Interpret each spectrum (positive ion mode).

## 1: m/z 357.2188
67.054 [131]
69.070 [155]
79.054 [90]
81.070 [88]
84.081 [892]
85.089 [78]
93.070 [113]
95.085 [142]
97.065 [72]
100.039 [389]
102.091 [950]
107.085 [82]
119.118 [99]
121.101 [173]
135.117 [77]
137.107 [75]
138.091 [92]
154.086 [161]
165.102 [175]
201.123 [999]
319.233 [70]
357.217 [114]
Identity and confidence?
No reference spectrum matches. Candidate ion formulas, none certain: C21H29N2O3+ 0.42. Fragments with one fitting formula: 165.102 C9H13N2O+, 154.086 C8H12NO2+, 138.091 C8H12NO+, 137.107 C8H13N2+, 135.117 C10H15+, 121.101 C9H13+, 119.118 C5H15N2O+, 107.085 C8H11+, 102.091 C5H12NO+, 100.039 C4H6NO2+, 97.065 C6H9O+, 95.085 C7H11+, 93.070 C7H9+, 84.081 C5H10N+, 81.070 C6H9+, 79.054 C6H7+, 69.070 C5H9+, 67.054 C5H7+. Often a marker: 84.081 (lysine or pipecolate immonium); isomers are possible. Observed at 7.3 min.

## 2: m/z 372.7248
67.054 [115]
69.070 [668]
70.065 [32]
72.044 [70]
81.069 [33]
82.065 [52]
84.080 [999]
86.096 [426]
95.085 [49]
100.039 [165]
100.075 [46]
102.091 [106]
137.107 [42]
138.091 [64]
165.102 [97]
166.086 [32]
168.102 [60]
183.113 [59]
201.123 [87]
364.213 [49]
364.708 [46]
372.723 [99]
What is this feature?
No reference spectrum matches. No formula scored well. Fragments with one fitting formula: 100.039 C4H6NO2+, 86.096 C5H12N+, 84.080 C5H10N+, 82.065 C5H8N+, 72.044 C3H6NO+, 69.070 C5H9+, 67.054 C5H7+. Often a marker: 86.096 (leucine or isoleucine immonium), 84.080 (lysine or pipecolate immonium); isomers are possible. Observed at 7.3 min.

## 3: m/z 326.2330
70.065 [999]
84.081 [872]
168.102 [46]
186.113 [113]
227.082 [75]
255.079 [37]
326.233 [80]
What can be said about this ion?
Tentative composition C18H32NO4+. (p = 0.67). Observed at 7.3 min.
Fragment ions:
- m/z 326.233 C18H32NO4+ precursor
- m/z 186.113 C9H16NO3+
- m/z 168.102 C9H14NO2+
- m/z 84.081 C5H10N+
- m/z 70.065 C4H8N+

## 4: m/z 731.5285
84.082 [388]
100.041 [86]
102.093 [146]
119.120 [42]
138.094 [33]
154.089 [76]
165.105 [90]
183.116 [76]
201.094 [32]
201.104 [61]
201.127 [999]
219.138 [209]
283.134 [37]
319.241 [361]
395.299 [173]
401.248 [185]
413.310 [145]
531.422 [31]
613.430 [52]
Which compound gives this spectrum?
Tentative composition C36H71N6O9+. (p = 0.61). Observed at 7.3 min.
Fragment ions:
- m/z 413.310 C16H41N6O6+
- m/z 219.138 C14H19O2+
- m/z 201.127 C14H17O+
- m/z 183.116 C14H15+

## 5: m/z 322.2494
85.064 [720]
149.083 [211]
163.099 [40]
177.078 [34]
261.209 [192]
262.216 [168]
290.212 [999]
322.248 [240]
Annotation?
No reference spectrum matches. Candidate ion formulas, none certain: C18H32N3O2+ 0.81. If C18H32N3O2+: fragment formulas: 262.216 C17H28NO+, 85.064 C5H9O+. Observed at 7.3 min.

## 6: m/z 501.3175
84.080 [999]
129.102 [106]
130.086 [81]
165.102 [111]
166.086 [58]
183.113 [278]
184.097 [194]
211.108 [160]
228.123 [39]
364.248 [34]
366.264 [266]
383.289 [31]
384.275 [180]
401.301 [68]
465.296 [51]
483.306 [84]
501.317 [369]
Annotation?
Tentative composition C25H45N2O8+. (p = 0.51). Observed at 7.3 min.
Fragment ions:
- m/z 501.317 C25H45N2O8+ precursor
- m/z 483.306 C25H43N2O7+ (H2O lost)
- m/z 465.296 C25H41N2O6+ (2 H2O lost)
- m/z 401.301 C21H41N2O5+
- m/z 384.275 C21H38NO5+
- m/z 366.264 C21H36NO4+
- m/z 211.108 C10H15N2O3+
- m/z 184.097 C9H14NO3+
- m/z 183.113 C9H15N2O2+
- m/z 166.086 C9H12NO2+
- m/z 165.102 C9H13N2O+
- m/z 130.086 C6H12NO2+
- m/z 129.102 C6H13N2O+
- m/z 84.080 C5H10N+

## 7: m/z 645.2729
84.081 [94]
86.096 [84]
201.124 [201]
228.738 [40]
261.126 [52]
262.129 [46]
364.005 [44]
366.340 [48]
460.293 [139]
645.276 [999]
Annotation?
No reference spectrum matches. No formula scored well. Fragments with one fitting formula: 86.096 C5H12N+, 84.081 C5H10N+. Often a marker: 86.096 (leucine or isoleucine immonium), 84.081 (lysine or pipecolate immonium); isomers are possible. Observed at 7.3 min.

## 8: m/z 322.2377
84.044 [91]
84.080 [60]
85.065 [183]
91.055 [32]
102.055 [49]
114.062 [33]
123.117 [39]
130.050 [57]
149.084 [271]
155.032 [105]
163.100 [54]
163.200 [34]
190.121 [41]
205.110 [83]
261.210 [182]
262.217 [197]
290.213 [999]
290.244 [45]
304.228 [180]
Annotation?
Composition C19H32NO3+; not identified further. Observed at 7.4 min.

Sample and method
Source: Streptomyces coelicolor
Instrument: Orbitrap ID-X
Study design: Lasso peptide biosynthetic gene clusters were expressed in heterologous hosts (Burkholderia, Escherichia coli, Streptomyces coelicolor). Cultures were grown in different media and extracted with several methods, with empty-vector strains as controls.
Run details: method: Orbitrap ID-X LC-MS/MS; extract: butanol
Project: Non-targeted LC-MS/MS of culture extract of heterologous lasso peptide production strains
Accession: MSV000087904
